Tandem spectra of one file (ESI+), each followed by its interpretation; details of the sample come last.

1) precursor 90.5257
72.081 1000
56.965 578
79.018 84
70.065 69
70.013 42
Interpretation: Formula: undetermined. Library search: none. Elutes at 83 s.

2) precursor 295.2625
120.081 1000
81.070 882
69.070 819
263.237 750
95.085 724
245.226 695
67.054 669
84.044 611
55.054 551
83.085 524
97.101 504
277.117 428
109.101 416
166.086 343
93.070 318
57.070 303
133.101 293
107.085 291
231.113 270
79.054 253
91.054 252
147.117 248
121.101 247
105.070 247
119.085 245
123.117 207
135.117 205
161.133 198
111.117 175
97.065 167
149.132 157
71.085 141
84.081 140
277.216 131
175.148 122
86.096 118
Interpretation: Precursor loses CH4O to 263.237. Fragments with one fitting formula: 149.132 C11H17+, 135.117 C10H15+, 123.117 C9H15+, 121.101 C9H13+, 111.117 C8H15+, 109.101 C8H13+, 107.085 C8H11+, 97.101 C7H13+, 97.065 C6H9O+, 95.085 C7H11+, 93.070 C7H9+, 91.054 C7H7+, 86.096 C5H12N+, 84.081 C5H10N+, 84.044 C4H6NO+, 83.085 C6H11+, 81.070 C6H9+, 79.054 C6H7+, 71.085 C5H11+, 69.070 C5H9+, 67.054 C5H7+, 57.070 C4H9+, 55.054 C4H7+. Formula: undetermined. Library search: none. Elutes at 82 s.

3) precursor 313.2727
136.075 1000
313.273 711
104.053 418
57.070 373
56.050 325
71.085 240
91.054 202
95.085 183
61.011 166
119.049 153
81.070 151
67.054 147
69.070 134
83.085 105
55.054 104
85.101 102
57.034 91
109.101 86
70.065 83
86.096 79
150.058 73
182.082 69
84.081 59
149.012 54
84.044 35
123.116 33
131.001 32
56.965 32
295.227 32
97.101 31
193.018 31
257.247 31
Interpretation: Best ion formula, uncertain: C19H37O3+. Elutes at 80 s.

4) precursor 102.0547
85.028 1000 "C4H5O2+ loss of NH3"
56.965 420
102.055 350 "precursor"
60.045 251 "C2H6NO+ loss of C2H2O"
79.018 198
56.050 174 "C3H6N+ loss of CH2O2"
84.044 156 "C4H6NO+ loss of H2O"
57.034 140 "C3H5O+ loss of CH3NO"
97.007 133
57.070 88
70.012 85
74.060 80 "C3H8NO+ loss of CO"
74.023 68 "C2H4NO2+ loss of C2H4"
78.997 66
88.023 65
84.081 63
Interpretation: Ion C4H8NO2+, likely [M+H]+ of C4H7NO2; structure open. Elutes at 85 s.
Chance of each structure for C4H7NO2 [M+H]+: 0.19 Acetoacetamide, CC(=O)CC(N)=O; 0.81 none of these

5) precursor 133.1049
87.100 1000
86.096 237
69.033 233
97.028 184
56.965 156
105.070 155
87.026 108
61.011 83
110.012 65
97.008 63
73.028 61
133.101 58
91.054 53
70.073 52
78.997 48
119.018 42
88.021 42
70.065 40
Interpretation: Ion formula C6H14NO2+; adduct and structure open. What was isolated is the M+1 isotope of that ion. Elutes at 84 s.

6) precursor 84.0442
84.044 1000 "precursor"
56.050 307 "C3H6N+ loss of CO"
55.054 12
67.054 10
Interpretation: Ion C4H6NO+, likely [M+H]+ of C4H5NO; structure open. Elutes at 83 s.

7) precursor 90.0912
72.081 1000 "C4H10N+ loss of H2O"
90.091 565 "precursor"
56.965 335
70.065 66
79.018 58
Interpretation: Tentatively Dimethylethanolamine, CN(C)CCO or a related isomer (C4H11NO, [M+H]+). Elutes at 80 s.
Chance of each structure for C4H11NO [M+H]+: 0.49 Dimethylethanolamine, CN(C)CCO; 0.51 none of these

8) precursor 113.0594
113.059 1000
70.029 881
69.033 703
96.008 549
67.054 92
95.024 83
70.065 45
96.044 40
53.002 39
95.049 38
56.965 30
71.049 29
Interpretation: Ion C6H9O2+, likely [M+H]+ of C6H8O2; structure open. Elutes at 83 s.

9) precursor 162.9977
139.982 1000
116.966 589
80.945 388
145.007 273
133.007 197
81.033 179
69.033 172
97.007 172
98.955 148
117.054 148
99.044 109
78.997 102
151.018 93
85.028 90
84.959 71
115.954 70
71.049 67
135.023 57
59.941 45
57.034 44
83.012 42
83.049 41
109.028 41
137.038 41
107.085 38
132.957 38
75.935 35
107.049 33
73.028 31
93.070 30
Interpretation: Formula: undetermined. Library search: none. Elutes at 89 s.

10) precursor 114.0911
114.091 1000 "precursor"
72.937 124
79.054 99 "C6H7+ loss of H2O + NH3"
69.070 80 "C5H9+ loss of CH3NO"
96.081 74 "C6H10N+ loss of H2O"
68.049 59 "C4H6N+ loss of C2H6O"
86.071 53
90.948 28
97.065 25 "C6H9O+ loss of NH3"
86.060 23 "C4H8NO+ loss of C2H4"
72.044 21 "C3H6NO+ loss of C3H6"
72.081 13 "C4H10N+ loss of C2H2O"
104.081 12
70.037 12
86.096 11 "C5H12N+ loss of CO"
55.055 11 "C4H7+ loss of C2H5NO"
67.054 10 "C5H7+ loss of CH5NO"
69.033 10 "C4H5O+ loss of C2H7N"
71.032 8
71.085 7 "C5H11+ loss of HNCO"
70.065 7 "C4H8N+ loss of C2H4O"
97.011 6
71.049 5 "C4H7O+ loss of C2H5N"
58.065 5 "C3H8N+ loss of C3H4O"
55.018 5 "C3H3O+ loss of C3H9N"
Interpretation: [M+H]+ of C6H11NO; best candidate, uncertain: Caprolactam, OC1=NCCCCC1. Elutes at 83 s.
Chance of each structure: 0.53 Caprolactam, OC1=NCCCCC1 as [M+H]+; 0.04 Aminocaproic acid, NCCCCCC(=O)O as [M+H-H2O]+; 0.43 none of these

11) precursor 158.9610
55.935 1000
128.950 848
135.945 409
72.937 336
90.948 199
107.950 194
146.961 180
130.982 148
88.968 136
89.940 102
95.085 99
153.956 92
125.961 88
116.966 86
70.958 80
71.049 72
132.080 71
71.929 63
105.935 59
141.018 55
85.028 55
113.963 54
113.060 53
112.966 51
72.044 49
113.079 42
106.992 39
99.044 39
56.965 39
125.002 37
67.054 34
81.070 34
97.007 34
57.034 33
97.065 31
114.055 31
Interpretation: Likely inorganic or metal-containing ion. Elutes at 79 s.

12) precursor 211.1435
211.144 1000 "precursor"
70.065 685 "C4H8N+"
86.096 405 "C5H12N+"
98.060 187 "C5H8NO+"
137.046 177
193.973 170
81.070 152 "C6H9+"
67.054 144 "C5H7+"
95.085 139 "C7H11+"
183.149 115 "C10H19N2O+ loss of CO"
69.070 98 "C5H9+"
81.033 95 "C5H5O+"
91.054 85 "C7H7+"
55.054 84 "C4H7+"
83.049 82 "C5H7O+"
114.091 82 "C6H12NO+ loss of C5H7NO"
72.081 79 "C4H10N+"
133.101 76 "C10H13+ loss of CH6N2O2"
119.085 75 "C9H11+ loss of C2H8N2O2"
95.049 72 "C6H7O+"
56.965 70
138.128 66 "C9H16N+ loss of C2H3NO2"
84.044 65 "C4H6NO+"
183.113 63 "C9H15N2O2+ loss of C2H4"
147.117 63
79.054 59 "C6H7+"
83.085 58 "C6H11+"
57.070 54 "C4H9+"
84.081 54 "C5H10N+"
116.966 53
84.960 53
93.070 52 "C7H9+"
105.070 51 "C8H9+"
109.101 51 "C8H13+"
72.044 45 "C3H6NO+"
193.122 42
Interpretation: [M+H]+ of C11H18N2O2; probably Cyclo(proline-leucine), CC(C)CC1NC(=O)C2CCCN2C1=O or a near isomer. Elutes at 79 s.
Chance of each structure for C11H18N2O2 [M+H]+: 0.48 Cyclo(proline-leucine), CC(C)CC1NC(=O)C2CCCN2C1=O; 0.52 none of these

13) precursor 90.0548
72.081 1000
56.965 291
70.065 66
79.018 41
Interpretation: Ion formula C3H8NO2+; adduct and structure open. Much of the strong signal is not assigned to this ion. Elutes at 85 s.

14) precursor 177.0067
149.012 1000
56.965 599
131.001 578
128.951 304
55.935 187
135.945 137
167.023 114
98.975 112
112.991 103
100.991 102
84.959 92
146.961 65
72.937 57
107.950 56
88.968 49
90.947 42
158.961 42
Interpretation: Likely inorganic or metal-containing ion. Elutes at 79 s.

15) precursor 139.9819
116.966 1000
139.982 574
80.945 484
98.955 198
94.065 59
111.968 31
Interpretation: Likely inorganic or metal-containing ion. Elutes at 84 s.

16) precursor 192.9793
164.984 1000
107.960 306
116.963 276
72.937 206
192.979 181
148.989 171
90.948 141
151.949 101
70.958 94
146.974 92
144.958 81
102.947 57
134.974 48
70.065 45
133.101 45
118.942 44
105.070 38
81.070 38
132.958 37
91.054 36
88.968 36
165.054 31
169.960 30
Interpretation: Probably not a sample metabolite as such: iron adduct ion, FeC4H9O5+. Elutes at 85 s.

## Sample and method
MS platform: Q Exactive
Preparation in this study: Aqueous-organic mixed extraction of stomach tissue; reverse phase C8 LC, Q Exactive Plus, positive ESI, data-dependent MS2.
Sample metadata: method: C8 reverse phase, positive ESI, Q Exactive Plus, ddMS2; run type: pooled QC
Data set: Mice GIMap Stomach Positive
Repository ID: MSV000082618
